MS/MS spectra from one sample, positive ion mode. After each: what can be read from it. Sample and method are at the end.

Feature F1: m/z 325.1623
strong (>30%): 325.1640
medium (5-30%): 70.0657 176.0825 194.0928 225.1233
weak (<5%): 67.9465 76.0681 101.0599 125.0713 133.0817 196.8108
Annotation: Small ions: 125.0713 C6H9N2O+, 101.0599 C5H9O2+, 70.0657 C4H8N+. Commonly read as 70.0657 (proline immonium), though other structures fit. tR 1.0 min.

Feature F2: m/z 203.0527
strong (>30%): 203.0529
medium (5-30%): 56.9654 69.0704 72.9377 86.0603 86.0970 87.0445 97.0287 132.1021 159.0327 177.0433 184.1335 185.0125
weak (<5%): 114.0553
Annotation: Small ions: 87.0445 C4H7O2+. tR 0.7 min.

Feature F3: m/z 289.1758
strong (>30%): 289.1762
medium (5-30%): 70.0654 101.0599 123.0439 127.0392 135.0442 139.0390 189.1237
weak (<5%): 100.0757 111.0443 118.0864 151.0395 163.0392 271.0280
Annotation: Tentative composition C13H25N2O5+. (p = 0.51). tR 0.6 min.
Fragment ions: m/z 70.0654 C4H8N+; m/z 100.0757 C5H10NO+; m/z 101.0599 C5H9O2+; m/z 111.0443 C6H7O2+; m/z 118.0864 C5H12NO2+; m/z 123.0439 C7H7O2+; m/z 127.0392 C6H7O3+; m/z 135.0442 C8H7O2+; m/z 139.0390 C7H7O3+; m/z 151.0395 C8H7O3+; m/z 189.1237 C8H17N2O3+; m/z 289.1762 C13H25N2O5+ (precursor)

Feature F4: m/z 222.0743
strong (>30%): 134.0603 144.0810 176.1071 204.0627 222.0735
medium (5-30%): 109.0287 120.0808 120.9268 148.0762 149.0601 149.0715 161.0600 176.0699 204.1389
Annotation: Precursor loses CH2O2 to 176.0699. Small ions: 120.0808 C8H10N+, 109.0287 C6H5O2+. Commonly read as 120.0808 (phenylalanine immonium), though other structures fit. tR 0.7 min.

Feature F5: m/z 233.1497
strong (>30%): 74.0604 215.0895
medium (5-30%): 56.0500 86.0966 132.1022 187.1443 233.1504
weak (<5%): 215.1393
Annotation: Ion C10H21N2O4+, likely [M+H]+ of C10H20N2O4; structure open. Class: Carboxylic acids and derivatives. (p = 0.95). tR 0.6 min.
Fragment ions: m/z 56.0500 C3H6N+; m/z 74.0604 C3H8NO+; m/z 86.0966 C5H12N+; m/z 132.1022 C6H14NO2+; m/z 187.1443 C9H19N2O2+ (CH2O2 lost); m/z 215.1393 C10H19N2O3+ (H2O lost); m/z 233.1504 C10H21N2O4+ (precursor)
Ranked candidates for C10H20N2O4 [M+H]+: Threonylleucine, CC(C)CC(NC(=O)C(N)C(C)O)C(=O)O, p=0.30; Thr-Ile, CCC(C)C(NC(=O)C(N)C(C)O)C(=O)O, p=0.10; none of these, p=0.60

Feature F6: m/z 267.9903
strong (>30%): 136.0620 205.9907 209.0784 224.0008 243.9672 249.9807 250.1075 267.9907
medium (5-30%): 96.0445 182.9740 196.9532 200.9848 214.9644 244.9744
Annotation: Likely iron adduct ion: FeC9H10NO5+. (p = 0.82). tR 0.7 min.

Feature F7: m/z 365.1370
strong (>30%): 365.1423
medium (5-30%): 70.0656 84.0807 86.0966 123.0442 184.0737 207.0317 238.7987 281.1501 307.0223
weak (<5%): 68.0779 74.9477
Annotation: Small ions: 123.0442 C7H7O2+, 86.0966 C5H12N+, 84.0807 C5H10N+, 70.0656 C4H8N+. Commonly read as 84.0807 (lysine or pipecolate immonium), 70.0656 (proline immonium), though other structures fit. tR 0.6 min.

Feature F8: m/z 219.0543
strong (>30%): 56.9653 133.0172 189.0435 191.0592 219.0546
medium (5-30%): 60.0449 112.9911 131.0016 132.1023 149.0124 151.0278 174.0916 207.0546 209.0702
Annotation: Likely calcium adduct ion: CaC7H15O5+. (p = 0.54). tR 0.6 min.

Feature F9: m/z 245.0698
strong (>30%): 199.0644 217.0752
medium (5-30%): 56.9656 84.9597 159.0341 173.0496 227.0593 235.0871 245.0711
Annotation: Reads as metal adduct ion. (p = 0.85). tR 0.8 min.

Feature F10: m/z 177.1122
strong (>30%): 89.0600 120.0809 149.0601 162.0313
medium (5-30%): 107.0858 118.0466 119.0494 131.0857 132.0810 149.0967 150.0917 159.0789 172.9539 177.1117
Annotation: The ion at 89.0600 would be the monomer if this is a proton-bound dimer. Small ions: 132.0810 C9H10N+, 120.0809 C8H10N+, 89.0600 C4H9O2+. Commonly read as 120.0809 (phenylalanine immonium), 89.0600 (polyethylene glycol unit), though other structures fit. tR 0.9 min.

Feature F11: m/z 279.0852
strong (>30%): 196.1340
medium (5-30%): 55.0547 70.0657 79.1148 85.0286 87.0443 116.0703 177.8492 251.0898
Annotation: Precursor loses CO to 251.0898. Small ions: 116.0703 C5H10NO2+, 87.0443 C4H7O2+, 85.0286 C4H5O2+, 70.0657 C4H8N+, 55.0547 C4H7+. Commonly read as 70.0657 (proline immonium), though other structures fit. tR 0.9 min.

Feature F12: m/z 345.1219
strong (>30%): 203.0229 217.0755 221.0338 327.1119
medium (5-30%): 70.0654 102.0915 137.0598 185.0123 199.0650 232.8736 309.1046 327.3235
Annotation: Precursor loses H2O to 327.1119, C6H10O4 to 199.0650. Small ions: 102.0915 C5H12NO+, 70.0654 C4H8N+. Formula candidates: C13H21N4O5S+ (score 0.13, explains 84%). tR 0.8 min.

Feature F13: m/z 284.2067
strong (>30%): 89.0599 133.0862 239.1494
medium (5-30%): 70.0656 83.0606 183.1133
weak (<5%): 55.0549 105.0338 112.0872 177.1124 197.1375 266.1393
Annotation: [M+NH4]+ of C12H26O6; best candidate, uncertain: 3,6,9,12,15-Pentaoxaheptadecan-1-ol, CCOCCOCCOCCOCCOCCO. (p = 0.53). tR 0.8 min.
Fragment ions: m/z 89.0599 C4H9O2+; m/z 133.0862 C6H13O3+; m/z 239.1494 C10H23O6+ (C2H7N lost)
Ranked candidates for C12H26O6 [M+NH4]+: 3,6,9,12,15-Pentaoxaheptadecan-1-ol, CCOCCOCCOCCOCCOCCO, p=0.53; none of these, p=0.47

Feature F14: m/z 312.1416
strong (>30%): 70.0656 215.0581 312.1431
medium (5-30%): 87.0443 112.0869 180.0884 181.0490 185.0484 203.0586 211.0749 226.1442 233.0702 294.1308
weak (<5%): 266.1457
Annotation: Precursor loses H2O to 294.1308. Small ions: 112.0869 C5H10N3+, 87.0443 C4H7O2+, 70.0656 C4H8N+. Commonly read as 70.0656 (proline immonium), though other structures fit. tR 0.6 min.

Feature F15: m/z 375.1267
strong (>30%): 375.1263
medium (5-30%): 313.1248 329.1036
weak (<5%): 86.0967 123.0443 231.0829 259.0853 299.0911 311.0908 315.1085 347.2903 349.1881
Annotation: Small ions: 123.0443 C7H7O2+, 86.0967 C5H12N+. tR 0.9 min.

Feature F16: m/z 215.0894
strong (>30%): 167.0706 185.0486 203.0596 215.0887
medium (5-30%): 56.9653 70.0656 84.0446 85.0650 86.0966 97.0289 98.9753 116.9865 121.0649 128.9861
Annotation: Small ions: 85.0650 C5H9O+, 84.0446 C4H6NO+, 70.0656 C4H8N+. Commonly read as 70.0656 (proline immonium), though other structures fit. tR 0.7 min.

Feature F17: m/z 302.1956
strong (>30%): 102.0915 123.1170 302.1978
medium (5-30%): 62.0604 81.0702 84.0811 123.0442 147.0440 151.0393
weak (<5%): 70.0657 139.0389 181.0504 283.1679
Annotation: [M+H]+ of C15H27NO5, probably CC1(C)CC(OC(=O)CCC(=O)O)CC(C)(C)N1CCO. (p = 0.71). tR 0.7 min.
Fragment ions: m/z 62.0604 C2H8NO+; m/z 81.0702 C6H9+; m/z 84.0811 C5H10N+ tetrahydropyridinium (piperidine type); m/z 102.0915 C5H12NO+; m/z 123.0442 C7H7O2+; m/z 123.1170 C9H15+; m/z 139.0389 C7H7O3+; m/z 147.0440 C9H7O2+; m/z 151.0393 C8H7O3+; m/z 302.1978 C15H28NO5+ (precursor)
Ranked candidates for C15H27NO5 [M+H]+: CC1(C)CC(OC(=O)CCC(=O)O)CC(C)(C)N1CCO, p=0.71; none of these, p=0.29

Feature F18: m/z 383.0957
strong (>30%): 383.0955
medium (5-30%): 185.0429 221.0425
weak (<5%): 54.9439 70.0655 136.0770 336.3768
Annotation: Precursor loses C6H10O5 to 221.0425. Small ions: 70.0655 C4H8N+. tR 0.7 min.

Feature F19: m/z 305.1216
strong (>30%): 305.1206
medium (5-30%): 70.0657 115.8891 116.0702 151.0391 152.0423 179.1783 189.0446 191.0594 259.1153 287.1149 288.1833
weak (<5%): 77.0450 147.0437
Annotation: Precursor loses CH2O2 to 259.1153. Small ions: 116.0702 C5H10NO2+, 70.0657 C4H8N+. Commonly read as 70.0657 (proline immonium), though other structures fit. tR 0.7 min.

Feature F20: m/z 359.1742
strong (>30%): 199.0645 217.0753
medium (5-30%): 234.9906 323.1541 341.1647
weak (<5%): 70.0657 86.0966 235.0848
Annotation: Precursor loses H2O to 341.1647, 2 H2O to 323.1541. Formula candidates: C15H27N4O4S+ (score 0.30, explains 78%). tR 0.9 min.

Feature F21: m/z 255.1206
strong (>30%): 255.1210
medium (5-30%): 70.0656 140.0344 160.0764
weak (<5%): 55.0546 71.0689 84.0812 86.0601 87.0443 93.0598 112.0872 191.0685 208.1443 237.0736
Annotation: Small ions: 112.0872 C5H10N3+, 87.0443 C4H7O2+, 86.0601 C4H8NO+, 84.0812 C5H10N+, 70.0656 C4H8N+, 55.0546 C4H7+. Commonly read as 70.0656 (proline immonium), though other structures fit. tR 0.7 min.

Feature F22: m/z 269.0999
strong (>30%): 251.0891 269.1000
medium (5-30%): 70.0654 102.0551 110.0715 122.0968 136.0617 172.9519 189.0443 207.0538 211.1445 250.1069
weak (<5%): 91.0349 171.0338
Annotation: Precursor loses H2O to 251.0891. Small ions: 136.0617 C5H6N5+, 122.0968 C8H12N+, 110.0715 C5H8N3+, 102.0551 C4H8NO2+, 70.0654 C4H8N+. Commonly read as 136.0617 (protonated adenine), 110.0715 (histidine immonium), 70.0654 (proline immonium), though other structures fit. tR 0.7 min.

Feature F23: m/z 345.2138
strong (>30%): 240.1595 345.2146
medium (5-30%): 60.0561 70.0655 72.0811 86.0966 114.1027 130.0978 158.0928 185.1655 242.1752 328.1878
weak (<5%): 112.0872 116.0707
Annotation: Ion C15H29N4O5+, likely [M+H]+ of C15H28N4O5; structure open. A better scan would help confirm this. (p = 0.76). tR 0.6 min.
Fragment ions: m/z 70.0655 C4H8N+; m/z 72.0811 C4H10N+; m/z 86.0966 C5H12N+; m/z 112.0872 C5H10N3+; m/z 114.1027 C5H12N3+; m/z 116.0707 C5H10NO2+; m/z 130.0978 C5H12N3O+; m/z 158.0928 C6H12N3O2+; m/z 185.1655 C10H21N2O+; m/z 240.1595 C13H22NO3+; m/z 242.1752 C13H24NO3+; m/z 328.1878 C15H26N3O5+ (NH3 lost); m/z 345.2146 C15H29N4O5+ (precursor)
Ranked candidates for C15H28N4O5 [M+H]+: Gln-Val-Val, CC(C)C(NC(=O)C(NC(=O)C(N)CCC(N)=O)C(C)C)C(=O)O, p=0.28; none of these, p=0.72

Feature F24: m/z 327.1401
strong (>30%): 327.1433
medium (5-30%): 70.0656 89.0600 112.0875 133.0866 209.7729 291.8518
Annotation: Small ions: 133.0866 C6H13O3+, 89.0600 C4H9O2+, 70.0656 C4H8N+. Commonly read as 133.0866 (polyethylene glycol unit), 89.0600 (polyethylene glycol unit), 70.0656 (proline immonium), though other structures fit. tR 0.7 min.

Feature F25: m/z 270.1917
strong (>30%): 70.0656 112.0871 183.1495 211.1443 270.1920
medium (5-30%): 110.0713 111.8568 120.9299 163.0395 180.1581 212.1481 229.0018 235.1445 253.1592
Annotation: Ion C12H24N5O2+, likely [M+H]+ of C12H23N5O2; structure open. Class: Carboxylic acids and derivatives. A better scan would help confirm this. (p = 0.80). tR 0.7 min.
Fragment ions: m/z 70.0656 C4H8N+; m/z 110.0713 C5H8N3+; m/z 112.0871 C5H10N3+; m/z 183.1495 C10H19N2O+ (C2H5N3O lost); m/z 211.1443 C11H19N2O2+ (CH5N3 lost); m/z 270.1920 C12H24N5O2+ (precursor)
Ranked candidates for C12H23N5O2 [M+H]+: cyclo(L-Leu-Arg), CC(C)CC1NC(=O)C(CCCNC(=N)N)NC1=O, p=0.32; CCC(C)C1NC(=O)C(CCCNC(=N)N)NC1=O (in silico), p=0.05; none of these, p=0.63

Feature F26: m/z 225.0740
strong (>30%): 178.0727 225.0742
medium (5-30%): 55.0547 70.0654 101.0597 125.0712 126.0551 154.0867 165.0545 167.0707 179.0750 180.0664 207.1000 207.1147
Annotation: Small ions: 101.0597 C5H9O2+, 70.0654 C4H8N+, 55.0547 C4H7+. Commonly read as 70.0654 (proline immonium), though other structures fit. tR 0.6 min.

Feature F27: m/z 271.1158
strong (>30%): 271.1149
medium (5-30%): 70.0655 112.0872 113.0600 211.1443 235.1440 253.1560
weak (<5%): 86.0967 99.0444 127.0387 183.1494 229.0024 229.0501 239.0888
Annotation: Precursor loses CH4O to 239.0888. Small ions: 113.0600 C6H9O2+, 112.0872 C5H10N3+, 99.0444 C5H7O2+, 86.0967 C5H12N+, 70.0655 C4H8N+. Commonly read as 86.0967 (leucine or isoleucine immonium), 70.0655 (proline immonium), though other structures fit. tR 0.7 min.

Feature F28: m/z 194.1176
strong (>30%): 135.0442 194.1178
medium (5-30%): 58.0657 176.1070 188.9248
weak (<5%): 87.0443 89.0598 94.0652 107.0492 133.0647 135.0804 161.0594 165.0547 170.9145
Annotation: [M]+ of C11H16NO2; a weak lead is (4-carboxyphenyl)methyl-trimethylazanium, C[N+](C)(C)Cc1ccc(C(=O)O)cc1 or something close to it. (p = 0.51). tR 0.6 min.
Fragment ions: m/z 58.0657 C3H8N+; m/z 87.0443 C4H7O2+; m/z 94.0652 C6H8N+; m/z 107.0492 C7H7O+ (C4H9NO lost); m/z 133.0647 C9H9O+ (C2H7NO lost); m/z 135.0442 C8H7O2+ (C3H9N lost); m/z 135.0804 C9H11O+ (C2H5NO lost); m/z 176.1070 C11H14NO+ (H2O lost); m/z 194.1178 C11H16NO2+ (precursor)
Ranked candidates for C11H16NO2 [M]+: (4-carboxyphenyl)methyl-trimethylazanium, C[N+](C)(C)Cc1ccc(C(=O)O)cc1, p=0.48; (3-carboxyphenyl)methyl-trimethylazanium, C[N+](C)(C)Cc1cccc(C(=O)O)c1, p=0.03; none of these, p=0.49

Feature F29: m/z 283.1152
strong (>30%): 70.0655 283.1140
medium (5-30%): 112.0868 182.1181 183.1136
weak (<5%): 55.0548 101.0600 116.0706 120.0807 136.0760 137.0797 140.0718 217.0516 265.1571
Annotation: Small ions: 136.0760 C8H10NO+, 120.0807 C8H10N+, 116.0706 C5H10NO2+, 112.0868 C5H10N3+, 101.0600 C5H9O2+, 70.0655 C4H8N+, 55.0548 C4H7+. Commonly read as 70.0655 (proline immonium), though other structures fit. tR 0.6 min.

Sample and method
Species: Homo sapiens
Acquired on: Q Exactive
Study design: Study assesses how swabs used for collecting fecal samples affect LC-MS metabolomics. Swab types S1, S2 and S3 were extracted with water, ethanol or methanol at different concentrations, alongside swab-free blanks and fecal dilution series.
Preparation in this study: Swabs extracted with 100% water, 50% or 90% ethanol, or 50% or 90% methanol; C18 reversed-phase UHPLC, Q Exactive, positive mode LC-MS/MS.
Method: C18 RP-UHPLC Q Exactive positive
Swab type: S3
Material: feces
Extract: 50% ethanol
Title: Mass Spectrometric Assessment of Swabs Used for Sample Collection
